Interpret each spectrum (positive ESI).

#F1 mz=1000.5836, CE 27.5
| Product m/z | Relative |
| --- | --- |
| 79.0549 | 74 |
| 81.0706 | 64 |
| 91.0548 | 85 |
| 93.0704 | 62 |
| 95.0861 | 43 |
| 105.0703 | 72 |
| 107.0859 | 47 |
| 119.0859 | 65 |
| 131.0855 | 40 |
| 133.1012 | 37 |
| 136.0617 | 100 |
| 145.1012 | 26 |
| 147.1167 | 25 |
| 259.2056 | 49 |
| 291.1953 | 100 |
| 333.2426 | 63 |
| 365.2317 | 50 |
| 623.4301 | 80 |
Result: Small ions: 147.1167 C11H15+, 145.1012 C11H13+, 136.0617 C5H6N5+, 133.1012 C10H13+, 131.0855 C10H11+, 119.0859 C9H11+, 107.0859 C8H11+, 105.0703 C8H9+, 95.0861 C7H11+, 93.0704 C7H9+, 91.0548 C7H7+. Possible markers: 136.0617 (protonated adenine), 91.0548 (benzyl or tropylium).

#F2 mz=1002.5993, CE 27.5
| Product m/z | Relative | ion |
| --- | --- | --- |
| 79.0549 | 85 | C6H7+ |
| 81.0706 | 97 | C6H9+ |
| 91.0548 | 100 | C7H7+ |
| 93.0704 | 90 | C7H9+ |
| 95.0860 | 63 | C7H11+ |
| 105.0703 | 88 | C8H9+ |
| 107.0860 | 54 | C8H11+ |
| 117.0702 | 42 | C9H9+ |
| 119.0858 | 60 | C9H11+ |
| 131.0858 | 55 | C10H11+ |
| 133.1013 | 54 | C10H13+ |
| 145.1013 | 38 | C11H13+ |
| 147.1167 | 34 | C11H15+ |
| 259.2058 | 38 | C18H27O+ |
| 333.2424 | 49 | C21H33O3+ |
| 527.3739 | 48 |  |
| 607.4364 | 43 |  |
| 625.4454 | 57 | C39H61O6+ |
Result: Tentative composition C51H88NO18+. (p = 0.63).

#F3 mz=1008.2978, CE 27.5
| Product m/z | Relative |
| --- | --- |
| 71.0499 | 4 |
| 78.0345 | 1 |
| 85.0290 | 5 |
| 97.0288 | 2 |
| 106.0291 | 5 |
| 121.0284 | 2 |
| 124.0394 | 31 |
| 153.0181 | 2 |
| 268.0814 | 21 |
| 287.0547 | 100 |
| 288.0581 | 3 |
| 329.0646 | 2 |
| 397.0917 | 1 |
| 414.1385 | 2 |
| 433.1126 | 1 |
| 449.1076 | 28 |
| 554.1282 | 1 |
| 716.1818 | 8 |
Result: Small ions: 124.0394 C6H6NO2+, 85.0290 C4H5O2+.

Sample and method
Organism listed for the study: Sesbania cannabina
Acquired on: Q Exactive
Study: Reference metabolome of Sesbania cannabina, several tissues, redundant spectra removed
